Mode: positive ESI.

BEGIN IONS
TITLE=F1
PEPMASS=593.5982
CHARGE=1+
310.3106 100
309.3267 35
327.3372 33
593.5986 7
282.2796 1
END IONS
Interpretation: Peaks explained: 327.3372 C20H43N2O+, 310.3106 C20H40NO+, 309.3267 C20H41N2+. Likely CCCCCCCCCCCCCCCCCC(=O)NCCNC(=O)CCCCCCCCCCCCCCCCC or a close isomer (C38H76N2O2, [M+H]+). Class: Fatty Acyls. Estimated probability 0.75. RT = 11.2 min.
Possible structures for C38H76N2O2 [M+H]+ (probability): CCCCCCCCCCCCCCCCCC(=O)NCCNC(=O)CCCCCCCCCCCCCCCCC (75%); something else (25%)

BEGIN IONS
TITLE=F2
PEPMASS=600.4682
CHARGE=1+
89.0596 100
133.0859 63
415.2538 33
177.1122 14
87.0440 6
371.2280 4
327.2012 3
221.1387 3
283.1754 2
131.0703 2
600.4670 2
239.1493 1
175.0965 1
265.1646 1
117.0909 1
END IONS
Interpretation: Fragment formulas: 415.2538 C18H39O10+, 133.0859 C6H13O3+, 89.0596 C4H9O2+. Likely Polidocanol, CCCCCCCCCCCCOCCOCCOCCOCCOCCOCCOCCOCCOCCO or a close isomer (C30H62O10, [M+NH4]+). Class: Organooxygen compounds. Estimated probability 0.86. RT = 11.2 min.
Possible structures for C30H62O10 [M+NH4]+ (probability): Polidocanol, CCCCCCCCCCCCOCCOCCOCCOCCOCCOCCOCCOCCOCCO (86%); something else (14%)

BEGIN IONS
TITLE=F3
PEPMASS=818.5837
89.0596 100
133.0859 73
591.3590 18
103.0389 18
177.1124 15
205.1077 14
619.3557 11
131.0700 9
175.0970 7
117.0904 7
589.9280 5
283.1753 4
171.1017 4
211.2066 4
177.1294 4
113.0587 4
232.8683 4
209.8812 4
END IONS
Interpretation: Tentatively CCCCCCCCCCCCCC(=O)OCCOCCOCCOCCOCCOCCOCCOCCOCCOCCOCCOCCOCCO or a related isomer (C40H80O15, [M+NH4]+). This scan alone may not settle the call. Estimated probability 0.69. RT = 11.2 min.
Possible structures for C40H80O15 [M+NH4]+ (probability): CCCCCCCCCCCCCC(=O)OCCOCCOCCOCCOCCOCCOCCOCCOCCOCCOCCOCCOCCO (69%); something else (31%)

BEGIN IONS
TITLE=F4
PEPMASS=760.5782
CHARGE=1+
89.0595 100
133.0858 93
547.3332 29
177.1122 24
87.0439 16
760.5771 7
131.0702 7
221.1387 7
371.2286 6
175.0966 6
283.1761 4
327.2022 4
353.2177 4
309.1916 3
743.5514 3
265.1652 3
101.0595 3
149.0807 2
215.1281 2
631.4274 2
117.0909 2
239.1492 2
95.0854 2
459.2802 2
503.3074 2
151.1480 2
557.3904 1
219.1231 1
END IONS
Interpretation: C38H82NO13+; most likely C38H78O13 as [M+NH4]+. No structure assigned. Class: Organooxygen compounds. Estimated probability 0.81. RT = 11.2 min.
Possible structures for C38H78O13 [M+NH4]+ (probability): CCCCCCCCCCCCCCOCCOCCOCCOCCOCCOCCOCCOCCOCCOCCOCCOCCO (36%); CCCCCCCCCCCCC(C)OCCOCCOCCOCCOCCOCCOCCOCCOCCOCCOCCOCCO (in silico) (3%); something else (61%)

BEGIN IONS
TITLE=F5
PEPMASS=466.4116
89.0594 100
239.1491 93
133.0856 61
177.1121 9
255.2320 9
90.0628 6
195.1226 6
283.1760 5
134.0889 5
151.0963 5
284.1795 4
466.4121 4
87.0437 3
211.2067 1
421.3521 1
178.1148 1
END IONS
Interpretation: Fragment formulas: 255.2320 C16H31O2+, 239.1491 C10H23O6+, 195.1226 C8H19O5+, 151.0963 C6H15O4+. C25H56NO6+; most likely C25H52O6 as [M+NH4]+. No structure assigned. Estimated probability 0.88. RT = 11.1 min.
Possible structures for C25H52O6 [M+NH4]+ (probability): CCCCCCCCCCCCCCCOCCOCCOCCOCCOCCO (29%); CCCCCCCCCCCCCC(C)OCCOCCOCCOCCOCCO (in silico) (6%); something else (65%)

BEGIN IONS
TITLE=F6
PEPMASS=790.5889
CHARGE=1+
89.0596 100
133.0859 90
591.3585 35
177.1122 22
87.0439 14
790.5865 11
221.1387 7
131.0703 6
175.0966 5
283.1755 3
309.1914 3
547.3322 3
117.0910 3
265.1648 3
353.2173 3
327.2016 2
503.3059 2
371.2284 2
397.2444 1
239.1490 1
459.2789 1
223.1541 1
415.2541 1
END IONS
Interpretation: Assigned ions: 591.3585 C26H55O14+, 133.0859 C6H13O3+, 89.0596 C4H9O2+. C39H84NO14+; most likely C39H80O14 as [M+NH4]+. No structure assigned. Class: Organooxygen compounds. Estimated probability 0.77. RT = 11.2 min.
Possible structures for C39H80O14 [M+NH4]+ (probability): CCCCCCCCCCCCCOCCOCCOCCOCCOCCOCCOCCOCCOCCOCCOCCOCCOCCO (30%); CCCCCCCCCCCC(C)OCCOCCOCCOCCOCCOCCOCCOCCOCCOCCOCCOCCOCCO (in silico) (4%); CC(C)CCCCCCCCCCOCCOCCOCCOCCOCCOCCOCCOCCOCCOCCOCCOCCOCCO (4%); something else (62%)

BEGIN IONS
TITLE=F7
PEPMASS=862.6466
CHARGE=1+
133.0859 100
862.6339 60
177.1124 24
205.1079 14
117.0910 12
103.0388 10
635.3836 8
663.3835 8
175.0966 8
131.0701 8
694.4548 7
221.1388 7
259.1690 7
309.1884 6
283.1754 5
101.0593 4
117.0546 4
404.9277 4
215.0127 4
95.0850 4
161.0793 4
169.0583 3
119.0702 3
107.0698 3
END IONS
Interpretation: Fragments: 635.3836 C28H59O15+, 177.1124 C8H17O4+, 175.0966 C8H15O4+, 133.0859 C6H13O3+, 117.0910 C6H13O2+, 103.0388 C4H7O3+. Tentatively CCCCCCCCCCCCCCCOCCOCCOCCOCCOCCOCCOCCOCCOCCOCCOCCOCCOCCOCCO or a related isomer (C43H88O15, [M+NH4]+). Class: Organooxygen compounds. Estimated probability 0.52. RT = 11.2 min.
Possible structures for C43H88O15 [M+NH4]+ (probability): CCCCCCCCCCCCCCCOCCOCCOCCOCCOCCOCCOCCOCCOCCOCCOCCOCCOCCOCCO (52%); something else (48%)

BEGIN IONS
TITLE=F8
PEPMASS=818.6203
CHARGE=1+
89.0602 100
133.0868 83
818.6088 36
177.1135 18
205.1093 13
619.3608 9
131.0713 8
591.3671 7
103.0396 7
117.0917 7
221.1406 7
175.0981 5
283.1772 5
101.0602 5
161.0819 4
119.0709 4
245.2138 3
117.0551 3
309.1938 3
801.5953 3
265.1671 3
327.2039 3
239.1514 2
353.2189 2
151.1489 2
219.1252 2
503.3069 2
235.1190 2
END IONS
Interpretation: Fragments: 117.0917 C6H13O2+, 103.0396 C4H7O3+, 101.0602 C5H9O2+, 89.0602 C4H9O2+. Tentatively CCCCCCCCCCCCCCCOCCOCCOCCOCCOCCOCCOCCOCCOCCOCCOCCOCCOCCO or a related isomer (C41H84O14, [M+NH4]+). Estimated probability 0.52. RT = 11.2 min.
Possible structures for C41H84O14 [M+NH4]+ (probability): CCCCCCCCCCCCCCCOCCOCCOCCOCCOCCOCCOCCOCCOCCOCCOCCOCCOCCO (52%); something else (48%)

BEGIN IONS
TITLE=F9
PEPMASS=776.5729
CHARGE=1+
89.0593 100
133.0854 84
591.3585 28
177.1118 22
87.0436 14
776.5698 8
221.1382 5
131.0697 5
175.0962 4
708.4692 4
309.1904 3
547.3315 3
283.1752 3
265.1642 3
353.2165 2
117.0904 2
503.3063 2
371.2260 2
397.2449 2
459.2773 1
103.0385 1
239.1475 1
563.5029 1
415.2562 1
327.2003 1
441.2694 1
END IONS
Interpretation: Best ion formula, uncertain: C38H82NO14+. Class: Organooxygen compounds. Estimated probability 0.50. RT = 11.2 min.
Possible structures for C38H78O14 [M+NH4]+ (probability): CCCCCCCCCCCCOCCOCCOCCOCCOCCOCCOCCOCCOCCOCCOCCOCCOCCO (42%); something else (58%)

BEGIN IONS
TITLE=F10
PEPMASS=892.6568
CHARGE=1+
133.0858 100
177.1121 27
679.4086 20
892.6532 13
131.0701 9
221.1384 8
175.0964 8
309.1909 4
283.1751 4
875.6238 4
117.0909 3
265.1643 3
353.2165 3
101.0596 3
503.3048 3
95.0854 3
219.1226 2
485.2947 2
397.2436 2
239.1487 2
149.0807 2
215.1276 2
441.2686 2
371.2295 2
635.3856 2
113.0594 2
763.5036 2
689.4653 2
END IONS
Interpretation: Assigned ions: 679.4086 C30H63O16+, 177.1121 C8H17O4+, 133.0858 C6H13O3+. Best ion formula, uncertain: C44H94NO16+. Estimated probability 0.57. RT = 11.2 min.
Possible structures for C44H90O16 [M+NH4]+ (probability): CCCCCCCCCCCCCCOCCOCCOCCOCCOCCOCCOCCOCCOCCOCCOCCOCCOCCOCCOCCO (26%); something else (74%)

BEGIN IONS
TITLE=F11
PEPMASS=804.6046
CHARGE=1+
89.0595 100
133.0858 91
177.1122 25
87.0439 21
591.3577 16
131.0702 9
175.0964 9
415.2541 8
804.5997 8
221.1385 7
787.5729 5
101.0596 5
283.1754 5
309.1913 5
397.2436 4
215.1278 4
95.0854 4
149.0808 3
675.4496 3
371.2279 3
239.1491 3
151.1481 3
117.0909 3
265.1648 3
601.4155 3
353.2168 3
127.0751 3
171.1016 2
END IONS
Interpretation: Fragments: 177.1122 C8H17O4+, 133.0858 C6H13O3+, 89.0595 C4H9O2+. Best ion formula, uncertain: C40H86NO14+. Class: Organooxygen compounds. Estimated probability 0.50. RT = 11.2 min.
Possible structures for C40H82O14 [M+NH4]+ (probability): CCCCCCCCCCCCCCOCCOCCOCCOCCOCCOCCOCCOCCOCCOCCOCCOCCOCCO (42%); something else (58%)

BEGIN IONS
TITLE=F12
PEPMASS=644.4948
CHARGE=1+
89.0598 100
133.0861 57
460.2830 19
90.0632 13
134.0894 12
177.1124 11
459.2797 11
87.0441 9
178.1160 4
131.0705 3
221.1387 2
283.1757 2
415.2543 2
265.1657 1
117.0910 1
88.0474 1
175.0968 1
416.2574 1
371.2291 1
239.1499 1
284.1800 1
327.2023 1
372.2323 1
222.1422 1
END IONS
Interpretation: Peaks explained: 459.2797 C20H43O11+, 177.1124 C8H17O4+, 133.0861 C6H13O3+, 89.0598 C4H9O2+, 87.0441 C4H7O2+. C32H70NO11+; most likely C32H66O11 as [M+NH4]+. No structure assigned. Class: Organooxygen compounds. Estimated probability 0.88. RT = 11.2 min.
Possible structures for C32H66O11 [M+NH4]+ (probability): CCCCCCCCCCCCOCCOCCOCCOCCOCCOCCOCCOCCOCCOCCO (37%); CC(C)CC(C)CC(CC(C)C)OCCOCCOCCOCCOCCOCCOCCOCCOCCOCCO (6%); CCCCCCCCCCC(C)OCCOCCOCCOCCOCCOCCOCCOCCOCCOCCO (in silico) (4%); something else (53%)

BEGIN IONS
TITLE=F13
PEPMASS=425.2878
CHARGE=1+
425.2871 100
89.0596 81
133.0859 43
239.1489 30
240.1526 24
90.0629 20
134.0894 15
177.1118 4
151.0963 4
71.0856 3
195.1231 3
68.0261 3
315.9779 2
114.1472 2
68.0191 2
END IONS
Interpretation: By mass alone: 133.0859 C6H13O3+, 89.0596 C4H9O2+. Often a marker: 133.0859 (polyethylene glycol unit), 89.0596 (polyethylene glycol unit); isomers are possible. Ranked ion formulas (unconfirmed): C22H42NaO6+ (63% of fragment height). RT = 11.2 min

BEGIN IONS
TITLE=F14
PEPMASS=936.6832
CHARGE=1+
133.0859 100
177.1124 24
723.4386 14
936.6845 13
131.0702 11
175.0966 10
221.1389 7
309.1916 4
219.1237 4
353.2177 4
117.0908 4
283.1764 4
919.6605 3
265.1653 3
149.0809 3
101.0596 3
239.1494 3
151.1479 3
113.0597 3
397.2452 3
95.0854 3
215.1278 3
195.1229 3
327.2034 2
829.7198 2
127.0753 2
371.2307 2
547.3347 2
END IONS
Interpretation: Peaks explained: 177.1124 C8H17O4+, 133.0859 C6H13O3+. Best ion formula, uncertain: C46H98NO17+. Estimated probability 0.58. RT = 11.2 min.
Possible structures for C46H94O17 [M+NH4]+ (probability): CCCCCCCCCCCCCCOCCOCCOCCOCCOCCOCCOCCOCCOCCOCCOCCOCCOCCOCCOCCOCCO (45%); something else (55%)

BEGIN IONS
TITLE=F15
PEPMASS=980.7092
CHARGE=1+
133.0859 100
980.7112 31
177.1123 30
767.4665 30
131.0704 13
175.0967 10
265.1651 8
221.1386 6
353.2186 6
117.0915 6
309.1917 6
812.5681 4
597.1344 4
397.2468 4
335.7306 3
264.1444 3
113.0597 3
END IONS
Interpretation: Main product ions: 177.1123 C8H17O4+, 133.0859 C6H13O3+. C48H102NO18+; most likely C48H98O18 as [M+NH4]+. No structure assigned. Estimated probability 0.78. RT = 11.2 min.
Possible structures for C48H98O18 [M+NH4]+ (probability): CCCCCCCCCCCCCCOCCOCCOCCOCCOCCOCCOCCOCCOCCOCCOCCOCCOCCOCCOCCOCCOCCO (48%); something else (52%)

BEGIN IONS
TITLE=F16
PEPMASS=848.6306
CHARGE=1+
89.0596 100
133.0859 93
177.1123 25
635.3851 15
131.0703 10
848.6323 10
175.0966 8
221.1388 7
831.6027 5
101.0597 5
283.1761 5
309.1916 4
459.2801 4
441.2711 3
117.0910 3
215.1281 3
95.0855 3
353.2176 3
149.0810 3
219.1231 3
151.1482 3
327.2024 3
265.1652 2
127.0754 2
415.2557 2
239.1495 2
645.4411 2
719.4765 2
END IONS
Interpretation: Best ion formula, uncertain: C42H90NO15+. Estimated probability 0.58. RT = 11.2 min.
Possible structures for C42H86O15 [M+NH4]+ (probability): CCCCCCCCCCCCCCOCCOCCOCCOCCOCCOCCOCCOCCOCCOCCOCCOCCOCCOCCO (46%); something else (54%)

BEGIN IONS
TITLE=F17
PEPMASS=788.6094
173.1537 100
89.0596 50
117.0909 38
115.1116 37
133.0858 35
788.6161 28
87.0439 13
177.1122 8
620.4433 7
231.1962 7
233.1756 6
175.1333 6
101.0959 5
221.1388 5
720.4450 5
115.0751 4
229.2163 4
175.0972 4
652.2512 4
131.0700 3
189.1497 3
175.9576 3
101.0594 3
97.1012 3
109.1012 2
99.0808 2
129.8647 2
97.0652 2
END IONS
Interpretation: C40H86NO13+; most likely C40H82O13 as [M+NH4]+. No structure assigned. This scan alone may not settle the call. Estimated probability 0.82. RT = 11.2 min.
Possible structures for C40H82O13 [M+NH4]+ (probability): CCCCCCCCCCCCCCCCOCCOCCOCCOCCOCCOCCOCCOCCOCCOCCOCCOCCO (32%); CCCCCCCCC(CCCCCC)COCCOCCOCCOCCOCCOCCOCCOCCOCCOCCOCCOCCO (4%); something else (64%)

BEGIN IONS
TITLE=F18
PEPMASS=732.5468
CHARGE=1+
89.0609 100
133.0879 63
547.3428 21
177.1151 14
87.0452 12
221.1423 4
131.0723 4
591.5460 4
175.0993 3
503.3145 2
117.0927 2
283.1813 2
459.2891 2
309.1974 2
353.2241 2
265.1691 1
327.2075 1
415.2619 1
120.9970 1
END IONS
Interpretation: Best ion formula, uncertain: C36H78NO13+. This scan alone may not settle the call. RT = 11.2 min

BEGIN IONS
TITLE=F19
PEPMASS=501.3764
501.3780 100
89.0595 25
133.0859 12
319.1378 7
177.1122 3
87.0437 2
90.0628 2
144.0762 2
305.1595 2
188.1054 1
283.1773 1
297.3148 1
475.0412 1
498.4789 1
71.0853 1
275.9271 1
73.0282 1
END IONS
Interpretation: C26H54NaO7+; most likely C26H54O7 as [M+Na]+. No structure assigned. Another ion of the same compound would help confirm this. Estimated probability 0.85. RT = 11.2 min

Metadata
Sample origin: Escherichia coli
MS platform: Orbitrap ID-X
Study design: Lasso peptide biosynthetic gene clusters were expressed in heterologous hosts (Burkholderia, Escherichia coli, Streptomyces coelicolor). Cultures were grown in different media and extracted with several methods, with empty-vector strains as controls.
Medium: M20
Extract: methanol pellet extraction
Method: Orbitrap ID-X LC-MS/MS
Project: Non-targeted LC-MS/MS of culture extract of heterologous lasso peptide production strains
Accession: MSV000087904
